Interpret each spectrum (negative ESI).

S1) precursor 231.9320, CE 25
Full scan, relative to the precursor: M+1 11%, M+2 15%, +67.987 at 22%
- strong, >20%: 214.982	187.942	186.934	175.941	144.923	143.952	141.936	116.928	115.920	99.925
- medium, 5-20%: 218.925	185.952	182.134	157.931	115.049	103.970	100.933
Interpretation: Likely inorganic or metal-containing ion. RT = 4.5 min

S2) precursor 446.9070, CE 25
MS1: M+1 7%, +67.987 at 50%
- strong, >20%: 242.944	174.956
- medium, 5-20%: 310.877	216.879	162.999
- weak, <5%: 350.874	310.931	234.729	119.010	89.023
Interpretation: Likely inorganic or metal-containing ion. RT = 4.5 min

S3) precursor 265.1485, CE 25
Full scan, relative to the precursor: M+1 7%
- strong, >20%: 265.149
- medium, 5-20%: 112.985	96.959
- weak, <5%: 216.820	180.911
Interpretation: Likely inorganic or metal-containing ion. RT = 4.5 min

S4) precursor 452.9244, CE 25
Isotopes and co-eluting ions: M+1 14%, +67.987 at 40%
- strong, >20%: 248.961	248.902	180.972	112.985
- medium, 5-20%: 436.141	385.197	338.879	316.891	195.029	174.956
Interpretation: Likely inorganic or metal-containing ion. RT = 4.5 min

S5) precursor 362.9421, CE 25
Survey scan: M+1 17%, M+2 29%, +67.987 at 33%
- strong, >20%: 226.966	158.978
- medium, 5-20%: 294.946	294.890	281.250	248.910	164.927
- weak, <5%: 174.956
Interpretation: Likely inorganic or metal-containing ion. RT = 4.5 min

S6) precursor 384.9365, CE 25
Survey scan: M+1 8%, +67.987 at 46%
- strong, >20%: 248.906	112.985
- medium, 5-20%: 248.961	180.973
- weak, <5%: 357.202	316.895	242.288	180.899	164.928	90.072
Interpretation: Likely inorganic or metal-containing ion. RT = 4.5 min

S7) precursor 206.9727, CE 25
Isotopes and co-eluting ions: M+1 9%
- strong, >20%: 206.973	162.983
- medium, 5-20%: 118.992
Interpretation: Likely inorganic or metal-containing ion. RT = 4.6 min

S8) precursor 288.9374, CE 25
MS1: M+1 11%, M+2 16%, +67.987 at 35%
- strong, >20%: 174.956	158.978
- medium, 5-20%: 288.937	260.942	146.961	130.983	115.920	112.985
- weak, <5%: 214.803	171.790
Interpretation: Likely inorganic or metal-containing ion. RT = 4.6 min

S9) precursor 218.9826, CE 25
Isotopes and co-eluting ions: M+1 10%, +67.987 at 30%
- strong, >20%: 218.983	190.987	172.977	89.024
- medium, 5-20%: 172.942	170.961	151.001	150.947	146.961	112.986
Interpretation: Likely inorganic or metal-containing ion. RT = 4.6 min

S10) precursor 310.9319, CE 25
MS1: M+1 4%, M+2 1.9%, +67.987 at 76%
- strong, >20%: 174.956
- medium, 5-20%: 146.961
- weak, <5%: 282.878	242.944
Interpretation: Likely inorganic or metal-containing ion. RT = 4.6 min

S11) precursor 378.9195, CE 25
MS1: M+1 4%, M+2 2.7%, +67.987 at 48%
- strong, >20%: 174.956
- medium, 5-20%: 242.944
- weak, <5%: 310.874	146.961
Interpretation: Likely inorganic or metal-containing ion. RT = 4.6 min

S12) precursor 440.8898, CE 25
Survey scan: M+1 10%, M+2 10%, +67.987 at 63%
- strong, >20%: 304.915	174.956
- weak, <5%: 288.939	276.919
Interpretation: Likely inorganic or metal-containing ion. This scan alone may not settle the call. RT = 4.6 min

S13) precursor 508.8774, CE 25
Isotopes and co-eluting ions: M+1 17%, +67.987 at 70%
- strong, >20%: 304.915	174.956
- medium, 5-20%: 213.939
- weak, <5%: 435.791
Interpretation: Likely inorganic or metal-containing ion. RT = 4.6 min

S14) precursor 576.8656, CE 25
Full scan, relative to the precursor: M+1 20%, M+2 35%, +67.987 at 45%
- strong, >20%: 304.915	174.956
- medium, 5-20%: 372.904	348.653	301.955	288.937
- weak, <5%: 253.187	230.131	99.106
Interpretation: Likely inorganic or metal-containing ion. RT = 4.6 min

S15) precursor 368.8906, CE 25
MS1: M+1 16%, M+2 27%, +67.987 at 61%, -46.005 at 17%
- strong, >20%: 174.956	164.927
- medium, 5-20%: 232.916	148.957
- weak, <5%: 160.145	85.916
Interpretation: Likely inorganic or metal-containing ion. RT = 4.6 min

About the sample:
Organism: Homo sapiens
MS platform: ABI Sciex 6600 TripleTOF
Preparation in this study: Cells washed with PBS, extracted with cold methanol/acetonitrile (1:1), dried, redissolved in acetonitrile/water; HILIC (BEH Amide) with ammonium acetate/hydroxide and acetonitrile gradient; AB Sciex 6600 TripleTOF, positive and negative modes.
Sample: material: Cultured cells; strain: PLC/PRF/5 (PLC) hepatocellular carcinoma cell line; genotype: circLARP2 knockout; chromatography: HILIC; ACQUITY UPLC BEH Amide (100 x 2.1mm,1.7um)
Data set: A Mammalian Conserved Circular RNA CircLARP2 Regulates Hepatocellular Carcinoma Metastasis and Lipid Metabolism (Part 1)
